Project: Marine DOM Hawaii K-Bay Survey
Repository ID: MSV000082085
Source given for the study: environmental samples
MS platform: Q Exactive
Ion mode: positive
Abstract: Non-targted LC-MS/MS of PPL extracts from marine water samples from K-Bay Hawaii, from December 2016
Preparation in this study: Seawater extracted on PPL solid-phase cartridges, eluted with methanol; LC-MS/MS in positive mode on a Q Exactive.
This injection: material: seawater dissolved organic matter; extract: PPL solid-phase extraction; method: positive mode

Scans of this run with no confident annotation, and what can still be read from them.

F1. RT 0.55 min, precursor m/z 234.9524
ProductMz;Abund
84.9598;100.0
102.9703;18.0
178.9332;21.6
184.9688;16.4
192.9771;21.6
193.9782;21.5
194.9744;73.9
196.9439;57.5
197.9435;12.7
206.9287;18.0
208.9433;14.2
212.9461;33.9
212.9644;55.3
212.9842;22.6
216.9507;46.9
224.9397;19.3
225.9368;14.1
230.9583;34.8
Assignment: Reads as inorganic or metal-containing ion.

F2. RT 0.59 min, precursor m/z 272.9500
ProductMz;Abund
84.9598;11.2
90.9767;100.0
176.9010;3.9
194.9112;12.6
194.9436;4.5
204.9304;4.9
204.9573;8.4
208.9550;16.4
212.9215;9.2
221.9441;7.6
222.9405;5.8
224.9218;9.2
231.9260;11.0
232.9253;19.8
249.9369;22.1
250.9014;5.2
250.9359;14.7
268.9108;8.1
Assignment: Reads as inorganic or metal-containing ion.

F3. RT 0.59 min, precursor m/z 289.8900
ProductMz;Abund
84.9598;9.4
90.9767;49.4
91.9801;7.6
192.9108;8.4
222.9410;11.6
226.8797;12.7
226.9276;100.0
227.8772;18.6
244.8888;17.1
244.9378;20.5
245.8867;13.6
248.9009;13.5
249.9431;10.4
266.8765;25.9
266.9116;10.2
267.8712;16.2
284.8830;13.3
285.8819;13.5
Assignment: Reads as inorganic or metal-containing ion.

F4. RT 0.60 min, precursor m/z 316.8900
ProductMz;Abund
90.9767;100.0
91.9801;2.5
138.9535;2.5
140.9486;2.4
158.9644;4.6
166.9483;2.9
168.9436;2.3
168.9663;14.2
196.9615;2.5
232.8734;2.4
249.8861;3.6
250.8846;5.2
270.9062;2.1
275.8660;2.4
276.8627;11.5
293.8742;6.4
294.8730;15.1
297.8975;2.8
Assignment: Reads as inorganic or metal-containing ion.

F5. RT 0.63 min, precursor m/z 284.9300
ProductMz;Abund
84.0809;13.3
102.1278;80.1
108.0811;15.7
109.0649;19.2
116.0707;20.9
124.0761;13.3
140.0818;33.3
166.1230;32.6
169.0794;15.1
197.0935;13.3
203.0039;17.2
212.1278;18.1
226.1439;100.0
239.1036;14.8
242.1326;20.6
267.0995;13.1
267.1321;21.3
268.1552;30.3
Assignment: Reads as inorganic or metal-containing ion. This scan alone may not settle the call.

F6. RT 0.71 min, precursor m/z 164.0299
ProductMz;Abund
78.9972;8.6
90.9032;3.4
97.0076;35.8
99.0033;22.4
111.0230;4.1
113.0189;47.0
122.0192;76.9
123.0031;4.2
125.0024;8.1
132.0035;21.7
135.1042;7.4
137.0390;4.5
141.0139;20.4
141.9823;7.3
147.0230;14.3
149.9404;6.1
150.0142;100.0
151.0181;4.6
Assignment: Neutral losses: CH4O to 132.0035, C2H2O to 122.0192. No formula scored well. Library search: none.

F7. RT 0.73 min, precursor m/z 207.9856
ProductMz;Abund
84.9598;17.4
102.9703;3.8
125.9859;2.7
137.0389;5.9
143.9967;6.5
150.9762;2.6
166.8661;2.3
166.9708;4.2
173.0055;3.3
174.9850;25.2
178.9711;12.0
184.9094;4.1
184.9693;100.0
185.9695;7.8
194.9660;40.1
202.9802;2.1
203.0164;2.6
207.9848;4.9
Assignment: Reads as inorganic or metal-containing ion.

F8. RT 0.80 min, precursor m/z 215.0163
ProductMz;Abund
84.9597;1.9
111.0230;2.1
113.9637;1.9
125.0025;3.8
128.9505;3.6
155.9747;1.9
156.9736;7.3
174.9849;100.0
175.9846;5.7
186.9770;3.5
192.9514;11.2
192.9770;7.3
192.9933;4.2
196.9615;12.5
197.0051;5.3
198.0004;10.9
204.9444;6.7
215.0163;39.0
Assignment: Reads as inorganic or metal-containing ion.

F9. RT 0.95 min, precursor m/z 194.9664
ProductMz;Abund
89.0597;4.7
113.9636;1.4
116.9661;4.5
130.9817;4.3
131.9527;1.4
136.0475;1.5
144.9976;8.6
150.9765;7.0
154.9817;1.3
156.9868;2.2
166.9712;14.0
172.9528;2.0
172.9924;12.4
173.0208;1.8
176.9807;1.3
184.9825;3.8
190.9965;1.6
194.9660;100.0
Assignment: Reads as inorganic or metal-containing ion.

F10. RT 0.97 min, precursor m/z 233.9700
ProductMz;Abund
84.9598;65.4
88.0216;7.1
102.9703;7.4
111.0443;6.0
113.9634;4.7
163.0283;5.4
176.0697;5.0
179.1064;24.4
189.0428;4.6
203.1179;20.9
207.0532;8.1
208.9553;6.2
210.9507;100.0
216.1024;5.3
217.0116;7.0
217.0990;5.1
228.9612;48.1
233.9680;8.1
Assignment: Reads as inorganic or metal-containing ion.

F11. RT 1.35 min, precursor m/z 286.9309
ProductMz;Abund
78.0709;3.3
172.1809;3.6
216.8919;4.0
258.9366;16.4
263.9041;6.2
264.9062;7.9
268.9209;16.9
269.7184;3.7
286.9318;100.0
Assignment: Reads as inorganic or metal-containing ion.

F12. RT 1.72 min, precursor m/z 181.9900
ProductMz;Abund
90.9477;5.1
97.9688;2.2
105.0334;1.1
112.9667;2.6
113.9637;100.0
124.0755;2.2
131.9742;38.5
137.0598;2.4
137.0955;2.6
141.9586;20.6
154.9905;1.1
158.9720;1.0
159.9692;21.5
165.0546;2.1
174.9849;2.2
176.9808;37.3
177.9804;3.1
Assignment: Reads as inorganic or metal-containing ion.

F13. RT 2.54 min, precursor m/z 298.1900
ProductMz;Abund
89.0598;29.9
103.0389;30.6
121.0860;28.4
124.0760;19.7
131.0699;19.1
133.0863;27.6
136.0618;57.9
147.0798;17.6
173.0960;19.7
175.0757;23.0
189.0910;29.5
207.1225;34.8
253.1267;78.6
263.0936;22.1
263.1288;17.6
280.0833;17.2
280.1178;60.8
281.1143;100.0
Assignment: By mass alone: 133.0863 C6H13O3+, 124.0760 C7H10NO+, 121.0860 C5H13O3+, 89.0598 C4H9O2+. Often a marker: 133.0863 (polyethylene glycol unit), 89.0598 (polyethylene glycol unit); isomers are possible. No formula scored well. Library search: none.

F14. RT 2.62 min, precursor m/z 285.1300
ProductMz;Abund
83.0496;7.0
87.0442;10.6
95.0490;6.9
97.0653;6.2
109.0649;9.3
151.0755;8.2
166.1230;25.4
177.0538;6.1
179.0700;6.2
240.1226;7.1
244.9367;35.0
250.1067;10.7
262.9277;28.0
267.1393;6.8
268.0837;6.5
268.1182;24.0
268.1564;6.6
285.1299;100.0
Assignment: By mass alone: 109.0649 C7H9O+, 97.0653 C6H9O+, 87.0442 C4H7O2+, 83.0496 C5H7O+. No formula scored well. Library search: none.

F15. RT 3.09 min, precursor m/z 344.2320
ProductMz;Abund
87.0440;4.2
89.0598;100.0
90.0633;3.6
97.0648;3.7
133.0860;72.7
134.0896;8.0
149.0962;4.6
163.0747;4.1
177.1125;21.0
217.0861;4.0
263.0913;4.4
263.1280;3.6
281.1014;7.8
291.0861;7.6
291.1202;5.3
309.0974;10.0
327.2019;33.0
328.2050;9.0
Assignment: By mass alone: 133.0860 C6H13O3+, 89.0598 C4H9O2+. Often a marker: 133.0860 (polyethylene glycol unit), 89.0598 (polyethylene glycol unit); isomers are possible. No formula scored well. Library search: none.

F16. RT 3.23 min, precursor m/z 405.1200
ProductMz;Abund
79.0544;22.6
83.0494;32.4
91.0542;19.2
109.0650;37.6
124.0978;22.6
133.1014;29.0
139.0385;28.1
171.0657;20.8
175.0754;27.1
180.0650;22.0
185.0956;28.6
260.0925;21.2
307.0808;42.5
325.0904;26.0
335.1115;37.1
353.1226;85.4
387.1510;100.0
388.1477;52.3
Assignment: By mass alone: 133.1014 C10H13+, 109.0650 C7H9O+, 91.0542 C7H7+, 83.0494 C5H7O+, 79.0544 C6H7+. Often a marker: 91.0542 (benzyl or tropylium); isomers are possible. No formula scored well. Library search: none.

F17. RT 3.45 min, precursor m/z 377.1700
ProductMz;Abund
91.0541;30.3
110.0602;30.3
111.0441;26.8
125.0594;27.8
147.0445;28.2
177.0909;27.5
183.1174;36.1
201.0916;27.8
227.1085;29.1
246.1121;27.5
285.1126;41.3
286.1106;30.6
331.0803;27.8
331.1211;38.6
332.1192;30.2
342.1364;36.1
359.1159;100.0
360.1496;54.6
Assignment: By mass alone: 111.0441 C6H7O2+, 110.0602 C6H8NO+, 91.0541 C7H7+. Often a marker: 91.0541 (benzyl or tropylium); isomers are possible. No formula scored well. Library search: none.

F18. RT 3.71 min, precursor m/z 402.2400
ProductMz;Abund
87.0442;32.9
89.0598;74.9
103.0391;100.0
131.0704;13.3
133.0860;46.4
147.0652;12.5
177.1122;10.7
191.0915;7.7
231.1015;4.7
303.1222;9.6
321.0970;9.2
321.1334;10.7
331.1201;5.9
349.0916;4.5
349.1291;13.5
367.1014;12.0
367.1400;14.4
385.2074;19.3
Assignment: By mass alone: 133.0860 C6H13O3+, 131.0704 C6H11O3+, 103.0391 C4H7O3+, 89.0598 C4H9O2+, 87.0442 C4H7O2+. Often a marker: 133.0860 (polyethylene glycol unit), 89.0598 (polyethylene glycol unit); isomers are possible. Candidate ion formulas, none certain: C20H37NO5P+ (62% of fragment height). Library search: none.

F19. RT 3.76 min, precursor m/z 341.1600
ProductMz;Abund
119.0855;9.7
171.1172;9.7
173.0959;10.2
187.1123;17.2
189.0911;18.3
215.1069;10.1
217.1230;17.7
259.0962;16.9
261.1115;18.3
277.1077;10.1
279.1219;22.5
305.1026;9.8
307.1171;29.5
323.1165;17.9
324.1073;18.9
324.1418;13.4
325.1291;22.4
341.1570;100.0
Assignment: Reads as calcium adduct ion (CaC11H29N2O7+).

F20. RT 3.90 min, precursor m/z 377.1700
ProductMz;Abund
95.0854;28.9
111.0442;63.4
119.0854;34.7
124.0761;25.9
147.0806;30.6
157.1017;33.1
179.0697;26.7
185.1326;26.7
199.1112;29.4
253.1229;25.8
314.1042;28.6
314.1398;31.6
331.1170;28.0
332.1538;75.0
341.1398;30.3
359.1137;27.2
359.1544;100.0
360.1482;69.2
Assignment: By mass alone: 157.1017 C12H13+, 124.0761 C7H10NO+, 119.0854 C9H11+, 111.0442 C6H7O2+, 95.0854 C7H11+. No formula scored well. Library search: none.

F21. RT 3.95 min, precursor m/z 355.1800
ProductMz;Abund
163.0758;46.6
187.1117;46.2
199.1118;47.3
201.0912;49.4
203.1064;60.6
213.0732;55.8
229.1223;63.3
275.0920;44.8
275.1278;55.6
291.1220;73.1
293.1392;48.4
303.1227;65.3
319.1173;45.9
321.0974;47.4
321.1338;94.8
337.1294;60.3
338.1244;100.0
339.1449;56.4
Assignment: Reads as calcium adduct ion (CaC18H30NO2Na+).

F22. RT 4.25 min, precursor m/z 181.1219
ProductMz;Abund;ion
83.0494;25.7;C5H7O+ (loss of C6H10O)
95.0493;13.1;C6H7O+ (loss of C5H10O)
97.0649;17.6;C6H9O+ (loss of C5H8O)
107.0857;12.5;C8H11+ (loss of C3H6O2)
121.1009;18.6;C9H13+ (loss of C2H4O2)
124.0757;14.5;
125.0598;79.5;C7H9O2+ (loss of C4H8)
135.0806;10.3;C9H11O+ (loss of C2H6O)
136.0757;9.1;
145.1012;8.4;C11H13+ (loss of 2 H2O)
150.0550;8.2;
163.1120;80.3;C11H15O+ (loss of H2O)
164.0700;18.4;
164.1154;13.4;
174.9858;11.3;
175.9842;12.8;
176.9808;100.0;
181.1222;53.9;C11H17O2+ (precursor)
Assignment: The ion is C11H17O2+.
Candidates for C11H16O2 [M+H]+, with the chance of each: 25% Dihydroactinidiolide, CC1(C)CCCC2(C)OC(=O)C=C12; 17% 2,2-dimethyl-5,6,7,8-tetrahydro-3H-chromen-4-one, CC1(C)CC(=O)C2=C(CCCC2)O1; 13% 5,5-dimethyl-4-prop-2-enylcyclohexane-1,3-dione, C=CCC1C(=O)CC(=O)CC1(C)C; 45% not listed

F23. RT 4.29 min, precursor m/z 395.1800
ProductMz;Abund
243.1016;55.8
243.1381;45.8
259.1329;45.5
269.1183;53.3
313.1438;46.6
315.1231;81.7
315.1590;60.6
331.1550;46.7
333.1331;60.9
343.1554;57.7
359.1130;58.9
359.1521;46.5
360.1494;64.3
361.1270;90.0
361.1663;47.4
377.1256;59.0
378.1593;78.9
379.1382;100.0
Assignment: Reads as calcium adduct ion (CaC13H34NO8Na+).

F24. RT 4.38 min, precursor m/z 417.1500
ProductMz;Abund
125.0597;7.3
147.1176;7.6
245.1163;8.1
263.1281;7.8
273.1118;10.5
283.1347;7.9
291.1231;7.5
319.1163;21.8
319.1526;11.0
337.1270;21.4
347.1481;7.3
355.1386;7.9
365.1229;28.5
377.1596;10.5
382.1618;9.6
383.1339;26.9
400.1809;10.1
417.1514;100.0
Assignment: By mass alone: 147.1176 C11H15+, 125.0597 C7H9O2+. No formula scored well. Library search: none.

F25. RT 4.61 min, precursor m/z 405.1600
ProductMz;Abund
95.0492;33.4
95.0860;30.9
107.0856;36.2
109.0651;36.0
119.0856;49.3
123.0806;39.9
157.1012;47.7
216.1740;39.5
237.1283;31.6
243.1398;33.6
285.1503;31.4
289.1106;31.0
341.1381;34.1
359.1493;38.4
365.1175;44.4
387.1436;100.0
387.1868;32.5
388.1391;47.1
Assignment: By mass alone: 157.1012 C12H13+, 123.0806 C8H11O+, 119.0856 C9H11+, 109.0651 C7H9O+, 107.0856 C8H11+, 95.0860 C7H11+, 95.0492 C6H7O+. No formula scored well. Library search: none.
